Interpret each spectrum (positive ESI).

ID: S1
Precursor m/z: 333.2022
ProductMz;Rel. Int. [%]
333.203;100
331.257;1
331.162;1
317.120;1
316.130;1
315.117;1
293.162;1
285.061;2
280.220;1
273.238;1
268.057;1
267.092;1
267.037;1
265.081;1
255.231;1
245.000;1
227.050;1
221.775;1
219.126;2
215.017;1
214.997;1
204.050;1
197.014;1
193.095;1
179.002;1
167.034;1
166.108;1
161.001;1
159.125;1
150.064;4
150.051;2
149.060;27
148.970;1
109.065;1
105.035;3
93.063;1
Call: Best ion formula, uncertain: C20H29O4+. This scan alone may not settle the call. It comes off at 5.7 min.
Peak assignments: 333.203 C20H29O4+ (precursor); 149.060 C9H9O2+; 105.035 C7H5O+

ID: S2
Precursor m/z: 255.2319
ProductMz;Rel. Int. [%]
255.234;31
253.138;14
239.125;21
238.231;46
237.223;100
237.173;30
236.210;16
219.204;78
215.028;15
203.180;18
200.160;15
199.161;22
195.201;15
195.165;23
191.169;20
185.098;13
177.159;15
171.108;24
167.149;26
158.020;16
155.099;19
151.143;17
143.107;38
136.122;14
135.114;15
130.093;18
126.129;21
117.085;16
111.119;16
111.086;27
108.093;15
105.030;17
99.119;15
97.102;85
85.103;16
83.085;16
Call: Tentatively the lipid FA 16:1 (C16H30O2, [M+H]+). Some main peaks are unassigned, so the spectrum may be mixed. It comes off at 5.7 min.

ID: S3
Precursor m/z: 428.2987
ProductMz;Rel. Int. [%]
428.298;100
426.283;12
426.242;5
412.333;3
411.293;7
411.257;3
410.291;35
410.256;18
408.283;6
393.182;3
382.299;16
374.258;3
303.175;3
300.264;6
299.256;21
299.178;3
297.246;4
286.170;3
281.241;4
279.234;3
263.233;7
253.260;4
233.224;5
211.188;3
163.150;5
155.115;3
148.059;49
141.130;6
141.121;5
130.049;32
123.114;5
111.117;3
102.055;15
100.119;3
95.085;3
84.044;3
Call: C23H42NO6+; most likely C23H41NO6 as [M+H]+. No structure assigned. Class: Carboxylic acids and derivatives. It comes off at 5.7 min.
Peak assignments: 428.298 C23H42NO6+ (precursor); 410.291 C23H40NO5+; 382.299 C22H40NO4+; 374.258 C19H36NO6+; 299.256 C18H35O3+; 279.234 C18H31O2+; 233.224 C17H29+; 163.150 C12H19+; 148.059 C5H10NO4+; 130.049 C5H8NO3+; 111.117 C8H15+; 102.055 C4H8NO2+; 95.085 C7H11+; 84.044 C4H6NO+

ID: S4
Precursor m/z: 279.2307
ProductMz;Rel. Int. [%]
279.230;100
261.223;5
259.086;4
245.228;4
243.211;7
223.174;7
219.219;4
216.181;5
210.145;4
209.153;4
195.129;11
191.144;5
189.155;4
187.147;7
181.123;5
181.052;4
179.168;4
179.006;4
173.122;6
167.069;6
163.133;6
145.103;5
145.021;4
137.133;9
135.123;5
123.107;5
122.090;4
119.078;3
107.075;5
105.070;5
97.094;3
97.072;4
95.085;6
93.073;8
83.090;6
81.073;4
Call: Best ion formula, uncertain: C18H31O2+. It comes off at 5.8 min.

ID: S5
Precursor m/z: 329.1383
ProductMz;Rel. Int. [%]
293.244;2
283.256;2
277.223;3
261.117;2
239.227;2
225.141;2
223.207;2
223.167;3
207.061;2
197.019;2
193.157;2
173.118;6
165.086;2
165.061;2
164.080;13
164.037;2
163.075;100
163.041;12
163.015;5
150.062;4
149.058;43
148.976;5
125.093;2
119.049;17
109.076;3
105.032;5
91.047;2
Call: Best ion formula, uncertain: C19H21O5+. This scan alone may not settle the call. It comes off at 5.7 min.
Peak assignments: 163.075 C10H11O2+; 119.049 C8H7O+; 105.032 C7H5O+

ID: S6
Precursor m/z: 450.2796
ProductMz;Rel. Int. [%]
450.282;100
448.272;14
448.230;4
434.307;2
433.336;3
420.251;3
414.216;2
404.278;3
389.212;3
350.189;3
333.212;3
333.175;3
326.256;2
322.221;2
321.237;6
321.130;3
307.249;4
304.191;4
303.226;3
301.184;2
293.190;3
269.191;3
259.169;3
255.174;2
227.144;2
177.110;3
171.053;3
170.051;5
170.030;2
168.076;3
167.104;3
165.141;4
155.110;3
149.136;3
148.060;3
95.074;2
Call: The ion is C23H41NNaO6+. This ion alone may not settle the call. It comes off at 5.8 min.

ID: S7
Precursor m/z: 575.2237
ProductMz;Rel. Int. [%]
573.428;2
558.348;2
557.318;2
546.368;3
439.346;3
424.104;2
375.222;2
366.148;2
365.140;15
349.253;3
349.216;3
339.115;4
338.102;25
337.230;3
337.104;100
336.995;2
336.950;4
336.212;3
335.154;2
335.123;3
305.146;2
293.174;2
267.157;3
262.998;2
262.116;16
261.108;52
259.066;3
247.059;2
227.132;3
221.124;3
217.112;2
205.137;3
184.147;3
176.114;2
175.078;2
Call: Best ion formula, uncertain: C31H36NaO9+. It comes off at 5.6 min.
Peak assignments: 261.108 C13H18NaO4+

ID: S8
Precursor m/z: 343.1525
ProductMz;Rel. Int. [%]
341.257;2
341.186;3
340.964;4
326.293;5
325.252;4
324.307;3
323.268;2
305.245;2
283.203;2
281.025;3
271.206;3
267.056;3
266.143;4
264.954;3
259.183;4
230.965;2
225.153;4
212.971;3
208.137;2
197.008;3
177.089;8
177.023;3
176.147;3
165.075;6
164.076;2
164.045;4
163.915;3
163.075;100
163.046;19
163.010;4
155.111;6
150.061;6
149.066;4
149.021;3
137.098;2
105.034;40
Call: [M+H]+ of C20H22O5; best candidate, uncertain: Di(propylene glycol) dibenzoate, CC(COCC(C)OC(=O)c1ccccc1)OC(=O)c1ccccc1. This scan alone may not settle the call. It comes off at 5.7 min.
Possible structures for C20H22O5 [M+H]+ (probability): Di(propylene glycol) dibenzoate, CC(COCC(C)OC(=O)c1ccccc1)OC(=O)c1ccccc1, p=0.50; 2-(2-benzoyloxypropoxy)propyl benzoate, CC(COC(=O)c1ccccc1)OCC(C)OC(=O)c1ccccc1, p=0.03; none of these, p=0.47
Peak assignments: 177.089 C11H13O2+; 165.075 C6H13O5+; 163.075 C10H11O2+; 105.034 C7H5O+

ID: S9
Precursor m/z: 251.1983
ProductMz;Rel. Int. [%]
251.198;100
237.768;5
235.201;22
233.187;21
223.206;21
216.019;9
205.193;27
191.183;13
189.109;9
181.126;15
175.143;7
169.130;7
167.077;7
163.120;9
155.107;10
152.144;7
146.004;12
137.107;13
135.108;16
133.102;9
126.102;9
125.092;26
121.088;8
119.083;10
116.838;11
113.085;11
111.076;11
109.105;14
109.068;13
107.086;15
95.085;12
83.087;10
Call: Mass differences fit CO to 223.206, CH2O2 to 205.193. Small ions: 107.086 C8H11+, 83.087 C6H11+. It comes off at 5.7 min.

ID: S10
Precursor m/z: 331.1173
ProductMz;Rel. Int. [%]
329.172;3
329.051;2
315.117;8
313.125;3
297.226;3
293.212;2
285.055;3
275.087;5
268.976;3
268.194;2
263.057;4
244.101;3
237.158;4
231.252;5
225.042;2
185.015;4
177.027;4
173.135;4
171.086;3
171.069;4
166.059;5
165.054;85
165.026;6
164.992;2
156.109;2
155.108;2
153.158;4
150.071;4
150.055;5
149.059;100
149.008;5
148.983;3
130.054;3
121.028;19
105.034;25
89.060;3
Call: C18H19O6+; most likely C18H18O6 as [M+H]+. No structure assigned. Class: Benzene and substituted derivatives. This scan alone may not settle the call. It comes off at 5.6 min.
Possible structures for C18H18O6 [M+H]+ (probability): O=C(OCCOCCOC(=O)c1ccc(O)cc1)c1ccccc1 (in silico), p=0.07; O=C(OCCOCCOC(=O)c1ccccc1O)c1ccccc1 (in silico), p=0.04; none of these, p=0.89
Peak assignments: 165.054 C9H9O3+; 149.059 C9H9O2+; 149.008 C4H5O6+; 121.028 C7H5O2+; 105.034 C7H5O+

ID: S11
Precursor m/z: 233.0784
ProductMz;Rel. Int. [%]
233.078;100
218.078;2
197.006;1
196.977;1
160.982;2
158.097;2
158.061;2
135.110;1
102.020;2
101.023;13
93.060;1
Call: C11H14NaO4+; most likely C11H14O4 as [M+Na]+. No structure assigned. This ion alone may not settle the call. It comes off at 5.7 min.
Peak assignments: 233.078 C11H14NaO4+ (precursor); 101.023 C4H5O3+

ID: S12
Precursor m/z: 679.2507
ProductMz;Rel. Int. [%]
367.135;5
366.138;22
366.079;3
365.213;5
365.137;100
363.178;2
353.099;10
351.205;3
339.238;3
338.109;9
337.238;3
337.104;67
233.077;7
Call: C38H40NaO10+; most likely C19H20O5 as [2M+Na]+. No structure assigned. This ion alone may not settle the call. It comes off at 5.6 min.
Peak assignments: 233.077 C11H14NaO4+

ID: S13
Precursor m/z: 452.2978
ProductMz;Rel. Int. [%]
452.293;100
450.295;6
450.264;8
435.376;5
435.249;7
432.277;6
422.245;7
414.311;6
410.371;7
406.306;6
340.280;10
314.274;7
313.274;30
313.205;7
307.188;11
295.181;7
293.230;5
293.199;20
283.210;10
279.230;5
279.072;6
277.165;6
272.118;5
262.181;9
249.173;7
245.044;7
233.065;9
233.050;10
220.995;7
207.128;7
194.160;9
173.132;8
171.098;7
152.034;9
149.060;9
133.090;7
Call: The ion is C23H43NNaO6+. This ion alone may not settle the call. It comes off at 5.6 min.

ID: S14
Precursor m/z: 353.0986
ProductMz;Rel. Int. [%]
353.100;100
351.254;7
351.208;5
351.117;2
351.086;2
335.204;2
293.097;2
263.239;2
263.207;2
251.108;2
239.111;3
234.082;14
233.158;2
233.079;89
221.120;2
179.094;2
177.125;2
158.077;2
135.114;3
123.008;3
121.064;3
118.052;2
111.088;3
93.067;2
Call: C18H18NaO6+; most likely C18H18O6 as [M+Na]+. No structure assigned. This scan alone may not settle the call. It comes off at 5.6 min.
Possible structures for C18H18O6 [M+Na]+ (probability): O=C(OCCOCCOC(=O)c1ccccc1O)c1ccccc1 (in silico), p=0.18; none of these, p=0.82

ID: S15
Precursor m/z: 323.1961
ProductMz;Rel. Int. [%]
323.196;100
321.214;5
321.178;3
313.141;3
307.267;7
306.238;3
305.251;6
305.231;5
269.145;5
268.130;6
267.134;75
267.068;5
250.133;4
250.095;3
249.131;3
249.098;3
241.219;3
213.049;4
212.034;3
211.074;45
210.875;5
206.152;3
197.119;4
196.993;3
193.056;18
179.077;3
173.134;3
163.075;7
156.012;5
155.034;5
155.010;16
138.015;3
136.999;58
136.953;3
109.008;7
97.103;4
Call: [M+H]+ of C15H31O5P; best candidate, uncertain: butyl 3-dibutoxyphosphorylpropanoate, CCCCOC(=O)CCP(=O)(OCCCC)OCCCC. Class: Organic phosphonic acids and derivatives. This scan alone may not settle the call. It comes off at 5.8 min.
Possible structures for C15H31O5P [M+H]+ (probability): butyl 3-dibutoxyphosphorylpropanoate, CCCCOC(=O)CCP(=O)(OCCCC)OCCCC, p=0.67; none of these, p=0.33
Peak assignments: 323.196 C15H32O5P+ (precursor); 267.134 C11H24O5P+; 211.074 C7H16O5P+; 173.134 C13H17+; 163.075 C10H11O2+; 155.010 C3H8O5P+; 136.999 C3H6O4P+

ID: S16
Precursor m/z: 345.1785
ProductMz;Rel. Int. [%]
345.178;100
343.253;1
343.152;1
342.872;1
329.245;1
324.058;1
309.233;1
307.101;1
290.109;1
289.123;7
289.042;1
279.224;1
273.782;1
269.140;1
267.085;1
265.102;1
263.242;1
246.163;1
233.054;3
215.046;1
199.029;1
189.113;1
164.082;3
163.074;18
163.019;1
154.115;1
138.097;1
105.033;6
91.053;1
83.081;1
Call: Best ion formula, uncertain: C19H25N2O4+. This scan alone may not settle the call. It comes off at 5.8 min.
Peak assignments: 345.178 C19H25N2O4+ (precursor); 233.054 C11H9N2O4+; 215.046 C11H7N2O3+; 189.113 C9H17O4+; 163.074 C10H11O2+; 105.033 C7H5O+

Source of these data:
Species: Homo sapiens
Mass spectrometer: maXis
Extract: 80% methanol
Clinical group: deceased
Method: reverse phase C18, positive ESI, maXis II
Material: skin swab
Treatment: decomposition of donor body outdoors
Dataset: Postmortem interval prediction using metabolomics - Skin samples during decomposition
